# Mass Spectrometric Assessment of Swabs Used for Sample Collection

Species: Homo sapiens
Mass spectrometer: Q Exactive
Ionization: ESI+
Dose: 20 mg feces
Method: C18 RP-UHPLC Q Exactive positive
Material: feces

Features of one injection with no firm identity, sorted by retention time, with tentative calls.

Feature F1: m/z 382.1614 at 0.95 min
207.1128 100 C11H15N2O2+
120.0808 63 C8H10N+
221.1285 31 C12H17N2O2+
136.0756 31 C8H10NO+
86.0965 24 C5H12N+
148.0608 16 C5H10NO4+
122.0940 15
70.0656 12 C4H8N+
84.0808 10 C5H10N+
162.0914 10 C10H12NO+
-> [M+H]+ of C17H23N3O7; a weak lead is Ser-Phe-Glu, NC(CO)C(=O)NC(Cc1ccccc1)C(=O)NC(CCC(=O)O)C(=O)O or something close to it. Confidence 0.51.
Chance of each structure for C17H23N3O7 [M+H]+: Ser-Phe-Glu, NC(CO)C(=O)NC(Cc1ccccc1)C(=O)NC(CCC(=O)O)C(=O)O 13% | Phe-Ser-Glu, NC(Cc1ccccc1)C(=O)NC(CO)C(=O)NC(CCC(=O)O)C(=O)O 5% | not listed 82%

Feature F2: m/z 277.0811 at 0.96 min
231.0765 100 C12H11N2O3+ (loss of CH2O2)
277.0814 42 precursor
259.1151 16
272.0470 15
103.0577 12
114.0551 8 C5H8NO2+
70.0655 6 C4H8N+
80.0497 5 C5H6N+
116.0705 5
232.0793 5
-> Best ion formula, uncertain: C13H13N2O5+. Confidence 0.66.

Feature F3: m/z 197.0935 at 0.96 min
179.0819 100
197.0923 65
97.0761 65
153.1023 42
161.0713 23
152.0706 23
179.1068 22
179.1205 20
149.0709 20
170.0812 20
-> Ion formula C12H14NaO+; adduct and structure open. This ion alone may not settle the call.

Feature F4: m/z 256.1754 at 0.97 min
89.0598 100 C4H9O2+
133.0859 60 C6H13O3+
239.1488 52 C10H23O6+ (loss of NH3)
177.1123 9 C8H17O4+ (loss of C2H9NO2)
114.1278 7
228.1823 5
192.0651 5
70.0653 5
151.0963 5 C6H15O4+
100.0757 4
-> [M+NH4]+ of C10H22O6; probably pentaethylene glycol, OCCOCCOCCOCCOCCO or a near isomer. Likely class: Organooxygen compounds. Confidence 0.73.
Chance of each structure for C10H22O6 [M+NH4]+: pentaethylene glycol, OCCOCCOCCOCCOCCO 44% | not listed 56%

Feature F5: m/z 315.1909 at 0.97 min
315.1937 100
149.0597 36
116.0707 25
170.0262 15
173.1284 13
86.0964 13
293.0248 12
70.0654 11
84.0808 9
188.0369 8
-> Low-mass fragments fit 116.0707 C5H10NO2+, 86.0964 C5H12N+, 84.0808 C5H10N+, 70.0654 C4H8N+. Often a marker: 86.0964 (leucine or isoleucine immonium), 84.0808 (lysine or pipecolate immonium), 70.0654 (proline immonium); isomers are possible.

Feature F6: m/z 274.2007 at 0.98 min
274.2010 100 precursor
129.1022 30
238.1802 26 C14H24NO2+ (loss of 2 H2O)
115.0866 26
86.0965 24 C5H12N+
256.1908 21 C14H26NO3+ (loss of H2O)
72.0810 18 C4H10N+
132.1019 18 C6H14NO2+
143.0814 18
157.0970 6
-> C14H28NO4+; most likely C14H27NO4 as [M+H]+. No structure assigned. A better scan would help confirm this. Confidence 0.88.
Chance of each structure for C14H27NO4 [M+H]+: CC1NC(CCCCCC(O)CC(=O)O)CCC1O (in silico) 14% | CCCC(O)CC1CCCC(CC(O)CC(=O)O)N1 (in silico) 3% | not listed 83%

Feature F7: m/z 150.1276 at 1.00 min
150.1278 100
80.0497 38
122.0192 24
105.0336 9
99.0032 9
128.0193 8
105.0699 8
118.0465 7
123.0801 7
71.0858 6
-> Ion formula C10H16N+; adduct and structure open.

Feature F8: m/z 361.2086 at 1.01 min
86.0965 100 C5H12N+
132.1018 72 C6H14NO2+
72.0811 54 C4H10N+
343.1982 39 C15H27N4O5+ (loss of H2O)
184.1085 30 C8H14N3O2+
212.1032 30 C9H14N3O3+
140.0708 26 C7H10NO2+
74.0603 23 C3H8NO+
84.0445 21 C4H6NO+
185.0919 21 C8H13N2O3+
-> [M+H]+ of C15H28N4O6; a weak lead is Gln-Thr-Leu, CC(C)CC(NC(=O)C(NC(=O)C(N)CCC(N)=O)C(C)O)C(=O)O or something close to it. Confidence 0.51.
Chance of each structure for C15H28N4O6 [M+H]+: Gln-Thr-Leu, CC(C)CC(NC(=O)C(NC(=O)C(N)CCC(N)=O)C(C)O)C(=O)O 30% | Gln-Thr-Ile, CCC(C)C(NC(=O)C(NC(=O)C(N)CCC(N)=O)C(C)O)C(=O)O 11% | not listed 59%

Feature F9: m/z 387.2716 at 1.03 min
387.2701 100 precursor
70.0654 57 C4H8N+
211.1563 35 C10H19N4O+
274.1862 21 C11H24N5O3+
72.0811 20 C4H10N+
86.0965 19 C5H12N+
112.0869 18 C5H10N3+
118.0861 16 C5H12NO2+
84.0809 15 C5H10N+
370.2456 15 C17H32N5O4+ (loss of NH3)
-> C17H35N6O4+; most likely C17H34N6O4 as [M+H]+. No structure assigned. Confidence 0.96.
Chance of each structure for C17H34N6O4 [M+H]+: Arg-Val-Ile, CCC(C)C(NC(=O)C(NC(=O)C(N)CCCN=C(N)N)C(C)C)C(=O)O 17% | Arg-Val-Leu, CC(C)CC(NC(=O)C(NC(=O)C(N)CCCN=C(N)N)C(C)C)C(=O)O 9% | not listed 74%

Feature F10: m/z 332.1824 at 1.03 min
86.0965 100 C5H12N+
187.1078 61 C8H15N2O3+
72.0810 33 C4H10N+
185.1649 19 C10H21N2O+
199.1804 18 C11H23N2O+
132.1018 17 C6H14NO2+
149.0598 13 C9H9O2+
215.1027 10 C9H15N2O4+
123.0442 9 C7H7O2+
227.1757 8 C12H23N2O2+
-> [M+H]+ of C14H25N3O6; a weak lead is Asp-Val-Val, CC(C)C(NC(=O)C(NC(=O)C(N)CC(=O)O)C(C)C)C(=O)O or something close to it. Likely class: Polypeptides. Confidence 0.59.
Chance of each structure for C14H25N3O6 [M+H]+: Asp-Val-Val, CC(C)C(NC(=O)C(NC(=O)C(N)CC(=O)O)C(C)C)C(=O)O 59% | not listed 41%

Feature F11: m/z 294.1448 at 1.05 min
120.0808 100 C8H10N+
276.1342 34 C14H18N3O3+ (loss of H2O)
166.0864 26 C9H12NO2+
83.0605 21 C4H7N2+
81.0336 18 C5H5O+
231.1128 18 C13H15N2O2+ (loss of CH5NO2)
84.0446 16 C4H6NO+
277.1161 14
70.0654 14 C4H8N+
86.0966 13 C5H12N+
-> [M+H]+ of C14H19N3O4; a weak lead is Gln-Phe, NC(=O)CCC(N)C(=O)NC(Cc1ccccc1)C(=O)O or something close to it. Confidence 0.67.
Chance of each structure for C14H19N3O4 [M+H]+: Gln-Phe, NC(=O)CCC(N)C(=O)NC(Cc1ccccc1)C(=O)O 67% | not listed 33%

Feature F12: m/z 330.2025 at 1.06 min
116.0706 100 C5H10NO2+
86.0965 69 C5H12N+
187.1441 28 C9H19N2O2+
70.0655 28 C4H8N+
217.1185 21 C9H17N2O4+
215.1393 21 C10H19N2O3+
72.0810 18 C4H10N+
142.1226 15 C8H16NO+
84.0808 10 C5H10N+
129.1022 10 C6H13N2O+
-> [M+H]+ of C15H27N3O5; a weak lead is Ile-Thr-Pro, CCC(C)C(N)C(=O)NC(C(=O)N1CCCC1C(=O)O)C(C)O or something close to it. Confidence 0.51.
Chance of each structure for C15H27N3O5 [M+H]+: Ile-Thr-Pro, CCC(C)C(N)C(=O)NC(C(=O)N1CCCC1C(=O)O)C(C)O 9% | Leu-Thr-Pro, CC(C)CC(N)C(=O)NC(C(=O)N1CCCC1C(=O)O)C(C)O 7% | not listed 84%

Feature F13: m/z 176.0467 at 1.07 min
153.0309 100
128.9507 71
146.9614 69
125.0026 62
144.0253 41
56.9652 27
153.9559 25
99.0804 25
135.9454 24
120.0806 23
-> Not annotated.

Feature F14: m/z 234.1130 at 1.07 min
234.1119 100 precursor
86.0966 30 C5H12N+
74.0602 19 C3H8NO+
133.0762 16
190.0860 15 C11H12NO2+ (loss of C2H4O)
134.0603 14 C8H8NO+
101.0597 14 C5H9O2+
153.0910 13 C9H13O2+ (loss of C4H3NO)
55.0548 12 C4H7+
72.0810 12 C4H10N+
-> C13H16NO3+; most likely C13H15NO3 as [M+H]+. No structure assigned. Confidence 0.79.

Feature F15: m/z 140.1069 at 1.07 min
140.1070 100 precursor
116.9660 90
97.0648 85 C6H9O+ (loss of C2H5N)
95.0855 34 C7H11+ (loss of CH3NO)
112.0870 33
56.9653 32
81.0700 23 C6H9+ (loss of C2H5NO)
112.1121 22 C7H14N+ (loss of CO)
85.0761 22
118.0462 21
-> Ion formula C8H14NO+; adduct and structure open. Confidence 0.93.

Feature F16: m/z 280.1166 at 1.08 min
234.1125 100 C13H16NO3+ (loss of CH2O2)
204.1020 98 C12H14NO2+ (loss of C2H4O3)
176.1072 84 C11H14NO+
261.1231 66
129.1022 66
280.1194 58 precursor
120.0808 58 C8H10N+
86.0965 53 C5H12N+
206.1178 49 C12H16NO2+ (loss of C2H2O3)
101.0597 44 C5H9O2+
-> Best ion formula, uncertain: C14H18NO5+. Confidence 0.59.

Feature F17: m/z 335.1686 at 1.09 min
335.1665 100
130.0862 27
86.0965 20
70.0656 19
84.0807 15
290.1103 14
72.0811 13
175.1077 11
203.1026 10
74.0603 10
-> Precursor loses C2H7N to 290.1103. Low-mass fragments fit 86.0965 C5H12N+, 84.0807 C5H10N+, 74.0603 C3H8NO+, 72.0811 C4H10N+, 70.0656 C4H8N+. Often a marker: 86.0965 (leucine or isoleucine immonium), 84.0807 (lysine or pipecolate immonium), 70.0656 (proline immonium); isomers are possible.

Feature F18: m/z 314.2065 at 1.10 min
116.0706 100 C5H10NO2+
72.0810 72 C4H10N+
171.1492 53 C9H19N2O+
112.0757 39 C6H10NO+
199.1443 21 C10H19N2O2+
268.1294 19
84.0446 18 C4H6NO+
223.0718 18
70.0654 17 C4H8N+
149.0598 16 C9H9O2+
-> [M+H]+ of C15H27N3O4; a weak lead is Val-Val-Pro, CC(C)C(N)C(=O)NC(C(=O)N1CCCC1C(=O)O)C(C)C or something close to it. Confidence 0.60.
Chance of each structure for C15H27N3O4 [M+H]+: Val-Val-Pro, CC(C)C(N)C(=O)NC(C(=O)N1CCCC1C(=O)O)C(C)C 60% | not listed 40%

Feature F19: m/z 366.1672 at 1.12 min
116.0706 100 C5H10NO2+
120.0809 63 C8H10N+
223.1078 52 C11H15N2O3+
223.1555 39 C13H21NO2+•
110.0714 31 C5H8N3+
251.1500 29
70.0654 28 C4H8N+
191.1180 25 C11H15N2O+
86.0965 18 C5H12N+
136.0758 18 C8H10NO+
-> [M+H]+ of C17H23N3O6; a weak lead is Ala-Phe-Glu, CC(N)C(=O)NC(Cc1ccccc1)C(=O)NC(CCC(=O)O)C(=O)O or something close to it. Confidence 0.50.
Chance of each structure for C17H23N3O6 [M+H]+: Ala-Phe-Glu, CC(N)C(=O)NC(Cc1ccccc1)C(=O)NC(CCC(=O)O)C(=O)O 9% | Phe-Ala-Glu, CC(NC(=O)C(N)Cc1ccccc1)C(=O)NC(CCC(=O)O)C(=O)O 8% | not listed 83%

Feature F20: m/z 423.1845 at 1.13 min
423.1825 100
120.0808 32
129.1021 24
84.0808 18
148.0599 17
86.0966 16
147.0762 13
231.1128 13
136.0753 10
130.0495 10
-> Low-mass fragments fit 147.0762 C5H11N2O3+, 130.0495 C5H8NO3+, 120.0808 C8H10N+, 86.0966 C5H12N+, 84.0808 C5H10N+. Often a marker: 120.0808 (phenylalanine immonium), 86.0966 (leucine or isoleucine immonium), 84.0808 (lysine or pipecolate immonium); isomers are possible.

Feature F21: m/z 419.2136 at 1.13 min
72.0810 100 C4H10N+
173.1284 65 C8H17N2O2+
86.0966 58 C5H12N+
188.0707 27 C11H10NO2+
201.0870 26 C8H13N2O4+
102.0549 26 C4H8NO2+
70.0653 23 C4H8N+
84.0812 19 C5H10N+
74.0604 14 C3H8NO+
419.2164 11 precursor
-> C17H31N4O8+; most likely C17H30N4O8 as [M+H]+. No structure assigned. Confidence 0.90.

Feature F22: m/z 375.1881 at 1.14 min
375.1877 100 precursor
86.0965 41 C5H12N+
72.0810 23 C4H10N+
132.1018 20 C6H14NO2+
217.0820 13 C8H13N2O5+
84.0809 12 C5H10N+
84.0444 11 C4H6NO+
102.0548 10 C4H8NO2+
181.0607 10 C8H9N2O3+
129.1021 10 C6H13N2O+
-> C15H27N4O7+; most likely C15H26N4O7 as [M+H]+. No structure assigned. Confidence 0.90.

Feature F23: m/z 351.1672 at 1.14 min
120.0808 100 C8H10N+
75.0555 62 C2H7N2O+
116.0706 49 C5H10NO2+
186.0878 35 C7H12N3O3+
169.0608 35 C7H9N2O3+
136.0757 28 C8H10NO+
234.1241 26 C12H16N3O2+
70.0654 25 C4H8N+
72.0811 24 C4H10N+
177.1016 23 C10H13N2O+
-> [M+H]+ of C16H22N4O5; a weak lead is Asn-Phe-Ala, CC(NC(=O)C(Cc1ccccc1)NC(=O)C(N)CC(N)=O)C(=O)O or something close to it. Confidence 0.51.
Chance of each structure for C16H22N4O5 [M+H]+: Asn-Phe-Ala, CC(NC(=O)C(Cc1ccccc1)NC(=O)C(N)CC(N)=O)C(=O)O 12% | not listed 88%

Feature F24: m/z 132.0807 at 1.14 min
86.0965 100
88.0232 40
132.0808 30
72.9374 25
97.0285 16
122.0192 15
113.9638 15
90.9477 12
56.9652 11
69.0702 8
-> Best ion formula, uncertain: C9H10N+. Much of the strong signal is not assigned to this ion.

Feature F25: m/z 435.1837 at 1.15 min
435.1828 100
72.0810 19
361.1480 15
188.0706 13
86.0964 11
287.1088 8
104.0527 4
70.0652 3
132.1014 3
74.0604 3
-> Low-mass fragments fit 86.0964 C5H12N+, 74.0604 C3H8NO+, 72.0810 C4H10N+, 70.0652 C4H8N+. Often a marker: 86.0964 (leucine or isoleucine immonium), 70.0652 (proline immonium); isomers are possible.

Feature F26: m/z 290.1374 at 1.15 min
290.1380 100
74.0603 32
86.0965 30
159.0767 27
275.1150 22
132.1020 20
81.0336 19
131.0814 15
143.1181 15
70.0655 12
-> Low-mass fragments fit 143.1181 C7H15N2O+, 131.0814 C5H11N2O2+, 86.0965 C5H12N+, 81.0336 C5H5O+, 74.0603 C3H8NO+, 70.0655 C4H8N+. Often a marker: 86.0965 (leucine or isoleucine immonium), 70.0655 (proline immonium); isomers are possible.

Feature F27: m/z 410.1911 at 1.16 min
136.0758 100 C8H10NO+
86.0965 72 C5H12N+
249.1601 41 C14H21N2O2+
188.0702 22 C11H10NO2+
120.0808 16 C8H10N+
277.1538 13 C15H21N2O3+
235.1080 12 C12H15N2O3+
84.0810 5 C5H10N+
72.0811 5 C4H10N+
70.0655 5 C4H8N+
-> C19H28N3O7+; most likely C19H27N3O7 as [M+H]+. No structure assigned. Confidence 0.95.
Chance of each structure for C19H27N3O7 [M+H]+: Leu-Tyr-Asp, CC(C)CC(N)C(=O)NC(Cc1ccc(O)cc1)C(=O)NC(CC(=O)O)C(=O)O 25% | Ile-Tyr-Asp, CCC(C)C(N)C(=O)NC(Cc1ccc(O)cc1)C(=O)NC(CC(=O)O)C(=O)O 6% | not listed 69%

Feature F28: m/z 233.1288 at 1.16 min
72.0811 100 C4H10N+
73.0844 48
233.1287 17 precursor
86.0965 8 C5H12N+
133.0760 7 C8H9N2+
55.0547 6 C4H7+
132.1020 4
133.1055 4
87.0998 4
74.0603 3
-> C13H17N2O2+; most likely C13H16N2O2 as [M+H]+. No structure assigned. Confidence 0.71.

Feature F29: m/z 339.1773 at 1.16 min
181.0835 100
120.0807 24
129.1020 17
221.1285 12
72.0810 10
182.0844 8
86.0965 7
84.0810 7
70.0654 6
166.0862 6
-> Low-mass fragments fit 120.0807 C8H10N+, 86.0965 C5H12N+, 84.0810 C5H10N+, 72.0810 C4H10N+, 70.0654 C4H8N+. Often a marker: 120.0807 (phenylalanine immonium); isomers are possible.

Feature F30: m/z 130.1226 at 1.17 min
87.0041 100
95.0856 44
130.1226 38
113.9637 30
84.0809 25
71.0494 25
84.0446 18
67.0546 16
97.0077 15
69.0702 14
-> C7H16NO+; most likely C7H15NO as [M+H]+. No structure assigned.
